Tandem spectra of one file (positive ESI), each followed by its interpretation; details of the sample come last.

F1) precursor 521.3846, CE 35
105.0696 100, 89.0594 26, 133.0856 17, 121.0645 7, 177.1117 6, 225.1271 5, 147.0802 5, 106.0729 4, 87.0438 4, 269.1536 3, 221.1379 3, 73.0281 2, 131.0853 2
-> No annotation. The spectrum may be mixed. It comes off at 112 s.

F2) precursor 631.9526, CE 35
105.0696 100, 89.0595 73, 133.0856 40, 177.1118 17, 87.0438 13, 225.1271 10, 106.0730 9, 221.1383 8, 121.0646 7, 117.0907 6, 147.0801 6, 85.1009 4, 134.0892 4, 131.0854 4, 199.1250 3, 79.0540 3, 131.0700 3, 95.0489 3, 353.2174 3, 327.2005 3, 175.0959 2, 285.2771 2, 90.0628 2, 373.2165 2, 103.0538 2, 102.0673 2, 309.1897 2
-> No annotation. The spectrum may be mixed. It comes off at 115 s.

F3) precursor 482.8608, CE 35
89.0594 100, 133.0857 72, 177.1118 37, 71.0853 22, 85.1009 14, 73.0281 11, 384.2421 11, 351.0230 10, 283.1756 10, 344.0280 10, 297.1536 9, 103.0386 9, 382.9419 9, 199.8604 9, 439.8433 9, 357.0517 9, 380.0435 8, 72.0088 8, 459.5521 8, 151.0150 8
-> No confident match or formula. The spectrum may be mixed. It comes off at 111 s.

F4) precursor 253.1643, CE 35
59.0489 100 = C3H7O+ (loss of C8H18O5), 89.0595 53 = C4H9O2+ (loss of C7H16O4), 98.9839 45, 103.0750 45 = C5H11O2+ from *CCOCCOC, 108.0724 10, 77.9048 10
-> Likely 2,5,8,11,14-Pentaoxahexadecan-16-ol, COCCOCCOCCOCCOCCO (C11H24O6, [M+H]+). (p = 0.88). It comes off at 125 s.
Structure candidates for C11H24O6 [M+H]+, most likely first: 2,5,8,11,14-Pentaoxahexadecan-16-ol, COCCOCCOCCOCCOCCO (0.88) | something else (0.12)

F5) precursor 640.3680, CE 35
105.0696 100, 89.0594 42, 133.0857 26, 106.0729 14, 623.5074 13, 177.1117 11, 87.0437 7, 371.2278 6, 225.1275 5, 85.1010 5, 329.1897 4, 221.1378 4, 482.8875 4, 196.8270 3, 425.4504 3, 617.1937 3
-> Ranked ion formulas (unconfirmed): C33H54NO11+ (score 0.29, explains 72%). It comes off at 110 s.

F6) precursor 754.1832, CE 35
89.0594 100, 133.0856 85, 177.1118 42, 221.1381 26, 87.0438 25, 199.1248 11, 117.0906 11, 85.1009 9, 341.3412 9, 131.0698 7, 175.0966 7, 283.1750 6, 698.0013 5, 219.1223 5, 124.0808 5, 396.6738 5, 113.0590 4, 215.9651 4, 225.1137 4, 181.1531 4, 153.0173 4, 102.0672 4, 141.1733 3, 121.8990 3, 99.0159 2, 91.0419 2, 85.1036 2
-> No confident match or formula. It comes off at 121 s.

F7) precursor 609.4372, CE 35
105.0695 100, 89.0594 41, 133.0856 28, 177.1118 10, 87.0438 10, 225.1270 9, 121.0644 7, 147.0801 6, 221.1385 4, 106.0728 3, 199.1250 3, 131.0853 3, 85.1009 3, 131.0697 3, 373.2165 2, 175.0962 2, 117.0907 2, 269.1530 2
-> Reads as multiply charged ion. Another ion of the same compound would help confirm this. (p = 0.90) The spectrum may be mixed. It comes off at 114 s.

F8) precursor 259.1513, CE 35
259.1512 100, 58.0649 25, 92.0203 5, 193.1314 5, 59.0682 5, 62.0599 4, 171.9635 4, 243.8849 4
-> Ion formula C11H24NaO5+; adduct and structure open. Another ion of the same compound would help confirm this. It comes off at 124 s.

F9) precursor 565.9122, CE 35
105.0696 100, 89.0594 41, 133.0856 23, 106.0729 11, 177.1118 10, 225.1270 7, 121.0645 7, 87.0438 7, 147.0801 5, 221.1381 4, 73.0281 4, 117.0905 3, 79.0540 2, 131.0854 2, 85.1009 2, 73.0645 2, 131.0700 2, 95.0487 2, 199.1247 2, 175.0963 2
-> Unknown. The spectrum may be mixed. It comes off at 113 s.

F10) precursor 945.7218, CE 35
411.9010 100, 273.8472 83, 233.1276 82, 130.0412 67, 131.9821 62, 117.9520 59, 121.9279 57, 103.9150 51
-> Ion formula probably C59H102KO6+. Another ion of the same compound would help confirm this. Much of the strong signal is not assigned to this ion. It comes off at 109 s.

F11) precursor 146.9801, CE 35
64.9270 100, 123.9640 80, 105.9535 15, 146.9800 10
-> Reads as inorganic or metal-containing ion. (p = 0.80). It comes off at 127 s.

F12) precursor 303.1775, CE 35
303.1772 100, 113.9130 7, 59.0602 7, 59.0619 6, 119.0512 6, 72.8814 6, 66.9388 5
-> Ion formula C13H28NaO6+; adduct and structure open. Another ion of the same compound would help confirm this. It comes off at 125 s.

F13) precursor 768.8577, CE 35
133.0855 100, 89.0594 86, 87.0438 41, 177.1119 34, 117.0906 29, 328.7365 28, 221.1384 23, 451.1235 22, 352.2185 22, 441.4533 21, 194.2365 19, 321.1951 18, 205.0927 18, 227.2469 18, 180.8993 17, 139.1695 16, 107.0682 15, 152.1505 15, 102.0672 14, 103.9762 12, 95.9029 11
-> No confident match or formula. The spectrum may be mixed. It comes off at 122 s.

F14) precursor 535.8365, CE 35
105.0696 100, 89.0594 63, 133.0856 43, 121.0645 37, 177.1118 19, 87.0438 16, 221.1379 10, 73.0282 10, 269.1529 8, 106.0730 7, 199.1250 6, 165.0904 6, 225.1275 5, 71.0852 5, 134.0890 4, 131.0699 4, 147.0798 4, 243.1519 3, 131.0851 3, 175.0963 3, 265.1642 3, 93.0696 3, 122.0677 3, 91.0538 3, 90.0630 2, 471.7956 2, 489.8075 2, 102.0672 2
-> No annotation. The spectrum may be mixed. It comes off at 117 s.

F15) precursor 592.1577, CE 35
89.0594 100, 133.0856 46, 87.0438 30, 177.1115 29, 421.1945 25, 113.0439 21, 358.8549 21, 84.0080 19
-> Ranked ion formulas (unconfirmed): C32H27NNaO9+ (score 0.16, explains 90%). The spectrum may be mixed. It comes off at 122 s.

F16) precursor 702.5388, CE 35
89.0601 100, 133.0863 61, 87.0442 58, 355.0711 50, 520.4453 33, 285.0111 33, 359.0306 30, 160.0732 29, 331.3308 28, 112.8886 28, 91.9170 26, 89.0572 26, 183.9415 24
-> Unassigned. It comes off at 124 s.

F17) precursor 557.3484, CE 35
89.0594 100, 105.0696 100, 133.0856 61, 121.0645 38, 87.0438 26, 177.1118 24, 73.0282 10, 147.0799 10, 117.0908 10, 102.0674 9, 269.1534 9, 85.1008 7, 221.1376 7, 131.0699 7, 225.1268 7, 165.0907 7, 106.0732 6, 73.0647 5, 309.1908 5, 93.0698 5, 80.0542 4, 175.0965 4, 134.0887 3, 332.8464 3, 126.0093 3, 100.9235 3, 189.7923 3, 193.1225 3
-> Reads as multiply charged ion. Another ion of the same compound would help confirm this. (p = 0.90) The spectrum may be mixed. It comes off at 117 s.

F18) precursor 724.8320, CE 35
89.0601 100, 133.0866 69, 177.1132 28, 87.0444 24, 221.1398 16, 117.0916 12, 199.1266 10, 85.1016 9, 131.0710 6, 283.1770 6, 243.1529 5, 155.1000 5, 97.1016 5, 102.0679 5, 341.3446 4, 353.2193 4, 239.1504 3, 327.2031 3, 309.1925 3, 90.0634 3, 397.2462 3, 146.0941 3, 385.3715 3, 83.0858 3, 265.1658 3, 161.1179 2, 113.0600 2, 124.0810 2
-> Not annotated. The spectrum may be mixed. It comes off at 120 s.

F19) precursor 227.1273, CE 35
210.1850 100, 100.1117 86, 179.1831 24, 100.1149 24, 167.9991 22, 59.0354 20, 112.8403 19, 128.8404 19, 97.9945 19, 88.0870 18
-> Ion formula C12H19O4+; adduct and structure open. A better scan would help confirm this. Much of the strong signal is not assigned to this ion. The spectrum may be mixed. It comes off at 133 s.

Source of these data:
Instrument: Obitrap ID-X Tribrid
This injection: method: HILIC, positive ESI, metabolomics; run type: blank
Title: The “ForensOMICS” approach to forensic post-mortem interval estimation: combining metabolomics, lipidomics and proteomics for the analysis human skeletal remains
